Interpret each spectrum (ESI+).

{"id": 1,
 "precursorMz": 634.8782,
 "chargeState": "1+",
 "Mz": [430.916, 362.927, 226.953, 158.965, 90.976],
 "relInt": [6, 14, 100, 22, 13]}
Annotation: Reads as inorganic or metal-containing ion. Elutes at 1.1 min.

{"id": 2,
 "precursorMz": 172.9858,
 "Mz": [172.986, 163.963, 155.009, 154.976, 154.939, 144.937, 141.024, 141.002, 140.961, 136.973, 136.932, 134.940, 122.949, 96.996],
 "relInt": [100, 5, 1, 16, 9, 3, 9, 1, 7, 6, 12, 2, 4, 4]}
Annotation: Reads as inorganic or metal-containing ion. This scan alone may not settle the call. Elutes at 1.0 min.

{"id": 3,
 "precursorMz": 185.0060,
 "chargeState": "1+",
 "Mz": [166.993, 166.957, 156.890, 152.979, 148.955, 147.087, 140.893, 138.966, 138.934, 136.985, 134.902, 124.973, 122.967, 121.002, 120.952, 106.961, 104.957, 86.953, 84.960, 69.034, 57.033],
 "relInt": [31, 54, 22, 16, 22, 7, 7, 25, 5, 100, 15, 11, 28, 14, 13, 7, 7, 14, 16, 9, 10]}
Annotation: Reads as inorganic or metal-containing ion. Elutes at 0.8 min.

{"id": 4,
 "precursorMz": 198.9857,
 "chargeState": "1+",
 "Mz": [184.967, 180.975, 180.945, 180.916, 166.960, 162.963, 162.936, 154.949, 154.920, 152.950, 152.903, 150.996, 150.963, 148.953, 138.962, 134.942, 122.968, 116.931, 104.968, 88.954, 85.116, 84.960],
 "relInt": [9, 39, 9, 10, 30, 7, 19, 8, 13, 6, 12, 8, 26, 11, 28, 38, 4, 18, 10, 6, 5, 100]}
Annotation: Reads as inorganic or metal-containing ion. Elutes at 0.9 min.

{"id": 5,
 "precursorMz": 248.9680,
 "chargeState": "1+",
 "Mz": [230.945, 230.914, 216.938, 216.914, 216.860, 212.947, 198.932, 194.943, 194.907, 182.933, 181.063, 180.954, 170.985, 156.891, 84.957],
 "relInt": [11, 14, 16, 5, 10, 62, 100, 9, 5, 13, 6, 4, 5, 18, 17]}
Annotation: Reads as inorganic or metal-containing ion. Elutes at 0.7 min.

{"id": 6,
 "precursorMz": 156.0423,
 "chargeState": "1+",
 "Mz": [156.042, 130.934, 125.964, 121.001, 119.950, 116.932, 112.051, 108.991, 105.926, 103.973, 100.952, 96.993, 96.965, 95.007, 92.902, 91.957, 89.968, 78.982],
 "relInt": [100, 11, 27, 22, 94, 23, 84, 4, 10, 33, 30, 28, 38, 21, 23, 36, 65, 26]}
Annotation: Tentative composition C5H11KNO2+. Another ion of the same compound would help confirm this. Some main peaks are unassigned, so the spectrum may be mixed. Elutes at 0.7 min.

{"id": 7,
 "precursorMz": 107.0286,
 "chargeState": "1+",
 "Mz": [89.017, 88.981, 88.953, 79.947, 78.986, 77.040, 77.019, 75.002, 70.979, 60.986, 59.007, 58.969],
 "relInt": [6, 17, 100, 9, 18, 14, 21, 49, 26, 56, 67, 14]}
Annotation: Mass differences fit CH4O to 75.002, C2H6O to 60.986. No confident formula. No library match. Elutes at 0.7 min.

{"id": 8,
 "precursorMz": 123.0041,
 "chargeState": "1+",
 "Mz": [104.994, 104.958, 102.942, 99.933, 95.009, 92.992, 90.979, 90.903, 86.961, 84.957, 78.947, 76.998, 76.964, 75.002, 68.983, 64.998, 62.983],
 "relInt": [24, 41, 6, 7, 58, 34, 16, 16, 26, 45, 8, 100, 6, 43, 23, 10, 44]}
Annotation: Mass differences fit CO to 95.009, CH2O2 to 76.998, CH4S to 75.002, C2H4O2 to 62.983. No confident formula. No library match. Elutes at 0.7 min.

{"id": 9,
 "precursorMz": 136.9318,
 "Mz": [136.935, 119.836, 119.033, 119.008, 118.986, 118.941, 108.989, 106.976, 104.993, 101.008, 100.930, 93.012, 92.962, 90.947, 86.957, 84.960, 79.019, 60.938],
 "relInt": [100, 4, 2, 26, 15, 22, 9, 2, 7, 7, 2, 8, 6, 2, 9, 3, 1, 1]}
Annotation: Reads as inorganic or metal-containing ion. This scan alone may not settle the call. Elutes at 0.9 min.

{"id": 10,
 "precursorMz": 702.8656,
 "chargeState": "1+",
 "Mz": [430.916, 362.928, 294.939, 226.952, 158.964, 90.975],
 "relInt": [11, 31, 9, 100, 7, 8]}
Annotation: Likely salt cluster ion: C7H14O21P2Na9+. This scan alone may not settle the call. Elutes at 1.1 min.

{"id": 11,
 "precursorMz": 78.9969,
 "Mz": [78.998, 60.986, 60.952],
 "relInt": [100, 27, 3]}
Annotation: Reads as inorganic or metal-containing ion. This scan alone may not settle the call. Elutes at 0.8 min.

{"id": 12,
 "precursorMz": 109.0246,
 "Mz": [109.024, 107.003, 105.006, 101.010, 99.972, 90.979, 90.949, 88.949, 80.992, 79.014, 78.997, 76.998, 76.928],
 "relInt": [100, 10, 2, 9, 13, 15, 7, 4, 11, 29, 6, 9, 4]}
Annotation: Mass differences fit C2H4 to 80.992, CH2O to 79.014, CH4O to 76.998. No confident formula. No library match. Elutes at 0.8 min.

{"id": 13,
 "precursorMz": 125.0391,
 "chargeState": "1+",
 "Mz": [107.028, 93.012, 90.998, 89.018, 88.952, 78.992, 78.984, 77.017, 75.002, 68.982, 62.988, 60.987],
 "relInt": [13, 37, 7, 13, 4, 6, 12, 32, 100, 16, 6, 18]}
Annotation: Likely aluminium adduct ion: AlC2H10O4+. Elutes at 0.7 min.

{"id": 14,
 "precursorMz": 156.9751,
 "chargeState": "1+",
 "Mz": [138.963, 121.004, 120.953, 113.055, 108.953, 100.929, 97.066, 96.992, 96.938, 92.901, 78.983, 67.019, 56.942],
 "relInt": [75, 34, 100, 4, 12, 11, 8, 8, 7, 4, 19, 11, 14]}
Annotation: Reads as inorganic or metal-containing ion. Elutes at 1.0 min.

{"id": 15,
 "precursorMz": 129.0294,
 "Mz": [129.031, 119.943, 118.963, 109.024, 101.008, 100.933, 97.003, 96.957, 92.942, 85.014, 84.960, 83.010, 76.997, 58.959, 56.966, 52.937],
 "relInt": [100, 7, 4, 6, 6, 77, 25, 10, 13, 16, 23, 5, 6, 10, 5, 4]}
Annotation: Reads as inorganic or metal-containing ion. Elutes at 0.9 min.

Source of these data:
Species: Mus musculus
MS platform: 6545 Q-TOF LC/MS
Preparation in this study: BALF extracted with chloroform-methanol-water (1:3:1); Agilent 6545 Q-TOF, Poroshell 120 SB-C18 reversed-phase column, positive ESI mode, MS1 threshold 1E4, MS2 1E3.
Health: ARDS
Latitude and longitude as deposited: 40.00 N, 83.02 W
Extract: chloroform-methanol-water (1:3:1)
Treatment: ARDS, sham treatment
Material: bronchoalveolar lavage fluid
Data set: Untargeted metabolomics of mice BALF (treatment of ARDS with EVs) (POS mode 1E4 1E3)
